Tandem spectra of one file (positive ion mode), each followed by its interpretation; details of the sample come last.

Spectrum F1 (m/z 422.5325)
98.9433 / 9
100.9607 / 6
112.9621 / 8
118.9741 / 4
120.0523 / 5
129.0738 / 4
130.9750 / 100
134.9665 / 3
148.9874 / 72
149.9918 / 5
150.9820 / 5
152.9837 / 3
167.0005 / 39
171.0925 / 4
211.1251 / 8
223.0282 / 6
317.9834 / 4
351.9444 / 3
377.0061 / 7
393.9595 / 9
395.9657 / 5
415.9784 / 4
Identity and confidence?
Reads as inorganic or metal-containing ion. Confidence 0.80. Retention 4.7 min.

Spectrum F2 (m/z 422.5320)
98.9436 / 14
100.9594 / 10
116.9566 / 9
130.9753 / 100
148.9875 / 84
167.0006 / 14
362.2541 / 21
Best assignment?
Reads as inorganic or metal-containing ion. Confidence 0.80. Retention 5.4 min.

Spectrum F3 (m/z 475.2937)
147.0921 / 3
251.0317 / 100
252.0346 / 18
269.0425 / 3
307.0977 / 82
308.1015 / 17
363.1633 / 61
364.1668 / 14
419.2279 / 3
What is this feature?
Ion formula probably C26H35N8O+. Another ion of the same compound would help confirm this. Much of the strong signal is not assigned to this ion. Retention 5.7 min.

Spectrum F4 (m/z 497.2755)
150.0868 / 6
212.0415 / 4 <C7H5N6NaO+•>
230.0496 / 5
311.2854 / 2
385.1466 / 3
416.3637 / 2
441.2124 / 40 <C22H26N8NaO+ loss of C4H8>
442.2166 / 12
459.2193 / 3
497.2754 / 100 <C26H34N8NaO+ (precursor)>
What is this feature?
Ion formula probably C26H34N8NaO+. This scan alone may not settle the call. Confidence 0.78. Retention 5.7 min.

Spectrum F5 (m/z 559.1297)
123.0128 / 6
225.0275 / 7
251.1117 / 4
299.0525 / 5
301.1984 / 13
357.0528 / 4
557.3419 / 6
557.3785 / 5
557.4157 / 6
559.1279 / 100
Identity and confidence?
Ion formula probably C26H25ClN6NaO3S+. This scan alone may not settle the call. Retention 6.2 min.

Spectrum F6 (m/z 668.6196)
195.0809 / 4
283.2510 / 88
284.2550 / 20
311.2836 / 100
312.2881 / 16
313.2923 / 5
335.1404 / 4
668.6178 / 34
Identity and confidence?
Ion formula probably C41H82NO5+. This scan alone may not settle the call. Retention 6.5 min.

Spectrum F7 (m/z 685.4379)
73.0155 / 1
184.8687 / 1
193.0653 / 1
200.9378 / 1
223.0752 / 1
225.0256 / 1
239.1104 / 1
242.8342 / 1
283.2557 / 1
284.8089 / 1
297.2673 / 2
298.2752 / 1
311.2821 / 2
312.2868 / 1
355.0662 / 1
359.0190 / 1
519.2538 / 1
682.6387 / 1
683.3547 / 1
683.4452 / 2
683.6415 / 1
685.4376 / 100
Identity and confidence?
Composition C42H63NaO4P+; not identified further. Another ion of the same compound would help confirm this. Retention 6.9 min.

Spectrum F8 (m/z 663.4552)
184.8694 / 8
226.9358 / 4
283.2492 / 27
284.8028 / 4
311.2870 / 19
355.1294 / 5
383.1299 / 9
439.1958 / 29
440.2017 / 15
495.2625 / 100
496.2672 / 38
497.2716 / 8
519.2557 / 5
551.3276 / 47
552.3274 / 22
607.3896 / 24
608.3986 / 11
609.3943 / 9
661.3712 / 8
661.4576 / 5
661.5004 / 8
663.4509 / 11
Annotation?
Composition C42H64O4P+; not identified further. This scan alone may not settle the call. Retention 7.1 min.

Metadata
Organism listed for the study: Skin microbe isolates
MS platform: impact HD
Preparation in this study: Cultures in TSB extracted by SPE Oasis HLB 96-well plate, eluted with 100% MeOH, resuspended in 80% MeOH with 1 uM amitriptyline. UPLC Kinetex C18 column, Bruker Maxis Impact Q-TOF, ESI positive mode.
Material: culture extract of skin isolate
Medium: TSB
Setting: human skin isolate
Extract: SPE HLB, 100% MeOH elution
Title: Human Skin Microbiome Isolates
